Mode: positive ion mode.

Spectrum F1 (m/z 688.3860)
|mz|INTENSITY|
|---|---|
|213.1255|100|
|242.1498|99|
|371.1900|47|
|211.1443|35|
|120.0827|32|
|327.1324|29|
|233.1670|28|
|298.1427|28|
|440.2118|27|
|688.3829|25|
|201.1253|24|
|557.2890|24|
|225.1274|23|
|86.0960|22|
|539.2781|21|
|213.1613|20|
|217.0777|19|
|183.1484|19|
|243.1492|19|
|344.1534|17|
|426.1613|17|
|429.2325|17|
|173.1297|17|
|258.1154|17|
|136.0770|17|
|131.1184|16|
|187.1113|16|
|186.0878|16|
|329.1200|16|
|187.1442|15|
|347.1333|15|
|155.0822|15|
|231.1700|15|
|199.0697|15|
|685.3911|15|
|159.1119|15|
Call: Ion C30H54N7O11+, likely [M+H]+ of C30H53N7O11; structure open. A better scan would help confirm this. tR 2.0 min.
Peak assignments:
  688.3829 C30H54N7O11+ (precursor)
  243.1492 C15H19N2O+
  242.1498 C11H20N3O3+
  233.1670 C14H21N2O+
  231.1700 C11H23N2O3+
  225.1274 C16H17O+
  213.1613 C11H21N2O2+
  211.1443 C11H19N2O2+
  201.1253 C9H17N2O3+
  187.1442 C9H19N2O2+
  187.1113 C13H15O+
  186.0878 C7H12N3O3+
  173.1297 C8H17N2O2+
  155.0822 C7H11N2O2+
  136.0770 C8H10NO+
  131.1184 C6H15N2O+
  120.0827 C8H10N+
  86.0960 C5H12N+

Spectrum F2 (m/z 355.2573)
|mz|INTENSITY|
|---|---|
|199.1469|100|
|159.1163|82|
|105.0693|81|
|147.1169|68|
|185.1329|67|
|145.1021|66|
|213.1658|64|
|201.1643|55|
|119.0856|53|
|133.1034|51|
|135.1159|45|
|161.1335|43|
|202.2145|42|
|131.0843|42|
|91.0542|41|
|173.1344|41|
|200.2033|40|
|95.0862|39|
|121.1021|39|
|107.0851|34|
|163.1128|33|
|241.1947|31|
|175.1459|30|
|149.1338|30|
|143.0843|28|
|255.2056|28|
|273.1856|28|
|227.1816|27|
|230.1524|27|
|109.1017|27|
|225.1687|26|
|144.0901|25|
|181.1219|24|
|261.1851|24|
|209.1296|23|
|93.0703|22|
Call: By mass alone: 149.1338 C11H17+, 121.1021 C9H13+. Ranked ion formulas (unconfirmed): C19H35N2O4+ (90% of fragment height). tR 2.4 min.

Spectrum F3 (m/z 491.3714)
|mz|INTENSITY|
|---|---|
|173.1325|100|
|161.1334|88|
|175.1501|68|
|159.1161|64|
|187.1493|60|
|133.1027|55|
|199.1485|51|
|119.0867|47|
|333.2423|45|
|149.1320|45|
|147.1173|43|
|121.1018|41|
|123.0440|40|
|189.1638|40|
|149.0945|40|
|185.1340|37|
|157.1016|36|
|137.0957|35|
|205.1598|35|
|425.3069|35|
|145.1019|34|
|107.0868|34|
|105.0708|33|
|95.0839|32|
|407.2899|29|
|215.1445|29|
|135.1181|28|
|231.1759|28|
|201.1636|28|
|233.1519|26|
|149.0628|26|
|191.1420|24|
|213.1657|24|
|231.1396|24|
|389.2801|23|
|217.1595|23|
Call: Tentative composition C30H51O5+. tR 2.7 min.
Peak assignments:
  425.3069 C28H41O3+
  333.2423 C21H33O3+
  233.1519 C15H21O2+
  231.1759 C16H23O+
  231.1396 C15H19O2+
  217.1595 C15H21O+
  215.1445 C15H19O+
  213.1657 C16H21+
  205.1598 C14H21O+
  201.1636 C15H21+
  199.1485 C15H19+
  191.1420 C13H19O+
  189.1638 C14H21+
  187.1493 C14H19+
  185.1340 C14H17+
  175.1501 C13H19+
  173.1325 C13H17+
  161.1334 C12H17+
  159.1161 C12H15+
  157.1016 C12H13+
  149.1320 C11H17+
  147.1173 C11H15+
  145.1019 C11H13+
  137.0957 C9H13O+
  135.1181 C10H15+
  133.1027 C10H13+
  123.0440 C7H7O2+
  121.1018 C9H13+
  119.0867 C9H11+
  107.0868 C8H11+
  105.0708 C8H9+

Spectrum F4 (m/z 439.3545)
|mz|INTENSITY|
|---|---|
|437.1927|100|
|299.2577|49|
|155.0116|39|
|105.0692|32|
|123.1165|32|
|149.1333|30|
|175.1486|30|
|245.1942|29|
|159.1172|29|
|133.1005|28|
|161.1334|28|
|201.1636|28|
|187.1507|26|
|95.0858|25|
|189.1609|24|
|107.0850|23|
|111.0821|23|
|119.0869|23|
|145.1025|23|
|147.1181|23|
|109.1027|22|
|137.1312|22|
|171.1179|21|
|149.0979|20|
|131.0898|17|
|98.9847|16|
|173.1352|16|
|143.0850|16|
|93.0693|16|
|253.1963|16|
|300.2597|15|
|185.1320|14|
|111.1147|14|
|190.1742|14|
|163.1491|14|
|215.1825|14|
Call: Tentative composition C30H47O2+. tR 3.1 min.
Peak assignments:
  253.1963 C19H25+
  215.1825 C16H23+
  201.1636 C15H21+
  187.1507 C14H19+
  185.1320 C14H17+
  175.1486 C13H19+
  171.1179 C13H15+
  163.1491 C12H19+
  161.1334 C12H17+
  159.1172 C12H15+
  149.1333 C11H17+
  149.0979 C10H13O+
  147.1181 C11H15+
  145.1025 C11H13+
  143.0850 C11H11+
  137.1312 C10H17+
  133.1005 C10H13+
  123.1165 C9H15+
  119.0869 C9H11+
  111.0821 C7H11O+
  109.1027 C8H13+
  107.0850 C8H11+
  105.0692 C8H9+
  95.0858 C7H11+
  93.0693 C7H9+

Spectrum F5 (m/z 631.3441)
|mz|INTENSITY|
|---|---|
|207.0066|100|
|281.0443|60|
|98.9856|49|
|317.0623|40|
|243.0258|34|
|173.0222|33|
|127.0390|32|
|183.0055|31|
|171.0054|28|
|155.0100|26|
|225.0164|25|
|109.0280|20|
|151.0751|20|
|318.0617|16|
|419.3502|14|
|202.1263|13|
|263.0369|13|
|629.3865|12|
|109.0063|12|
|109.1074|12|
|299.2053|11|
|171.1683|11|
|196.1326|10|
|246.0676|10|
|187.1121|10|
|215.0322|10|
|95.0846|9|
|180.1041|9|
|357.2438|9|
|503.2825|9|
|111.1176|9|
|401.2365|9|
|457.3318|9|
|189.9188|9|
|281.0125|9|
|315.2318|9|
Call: By mass alone: 111.1176 C8H15+. Ranked ion formulas (unconfirmed): C28H56O13P+ (90% of fragment height); C33H52NaO10+ (90% of fragment height). tR 3.6 min.

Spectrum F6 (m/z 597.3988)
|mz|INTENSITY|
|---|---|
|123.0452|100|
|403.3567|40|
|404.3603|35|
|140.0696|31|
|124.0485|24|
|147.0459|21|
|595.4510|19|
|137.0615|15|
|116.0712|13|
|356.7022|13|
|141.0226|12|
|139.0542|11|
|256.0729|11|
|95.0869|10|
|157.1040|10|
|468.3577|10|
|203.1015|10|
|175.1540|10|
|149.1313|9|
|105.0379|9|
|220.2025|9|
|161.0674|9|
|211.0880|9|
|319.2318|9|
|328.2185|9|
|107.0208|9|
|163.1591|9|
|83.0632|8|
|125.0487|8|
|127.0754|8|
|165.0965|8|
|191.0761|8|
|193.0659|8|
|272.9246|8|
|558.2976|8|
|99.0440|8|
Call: Neutral losses: C5H7NO3 to 468.3577. By mass alone: 116.0712 C5H10NO2+, 95.0869 C7H11+. tR 4.8 min.

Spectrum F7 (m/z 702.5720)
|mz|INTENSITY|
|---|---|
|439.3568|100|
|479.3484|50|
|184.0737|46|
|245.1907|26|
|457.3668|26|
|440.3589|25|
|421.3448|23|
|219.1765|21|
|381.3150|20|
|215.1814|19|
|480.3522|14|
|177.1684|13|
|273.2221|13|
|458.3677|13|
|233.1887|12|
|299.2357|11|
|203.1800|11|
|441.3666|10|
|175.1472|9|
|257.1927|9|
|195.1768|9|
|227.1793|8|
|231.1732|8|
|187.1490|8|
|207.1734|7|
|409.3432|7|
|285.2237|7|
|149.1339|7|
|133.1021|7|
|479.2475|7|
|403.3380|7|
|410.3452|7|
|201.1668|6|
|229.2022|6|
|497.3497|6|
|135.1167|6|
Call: By mass alone: 149.1339 C11H17+. tR 4.8 min.

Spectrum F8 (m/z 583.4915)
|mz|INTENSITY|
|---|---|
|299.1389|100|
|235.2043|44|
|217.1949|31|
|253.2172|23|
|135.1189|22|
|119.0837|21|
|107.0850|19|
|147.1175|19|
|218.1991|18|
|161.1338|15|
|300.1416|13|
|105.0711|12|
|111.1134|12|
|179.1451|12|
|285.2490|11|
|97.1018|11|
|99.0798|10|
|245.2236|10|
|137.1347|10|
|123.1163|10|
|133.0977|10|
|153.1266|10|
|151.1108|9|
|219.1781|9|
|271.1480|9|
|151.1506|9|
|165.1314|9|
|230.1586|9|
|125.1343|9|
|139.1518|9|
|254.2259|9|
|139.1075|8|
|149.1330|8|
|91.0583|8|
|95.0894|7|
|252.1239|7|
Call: By mass alone: 137.1347 C10H17+, 135.1189 C10H15+, 125.1343 C9H17+, 97.1018 C7H13+. tR 6.8 min.

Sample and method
Organism or sample type: Mus musculus
Acquired on: impact
Sample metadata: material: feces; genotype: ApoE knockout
Study: ApoE-Knockout Mice Hypoxia Antibiotics
Tags: Fecal, Mouse, Hypoxia
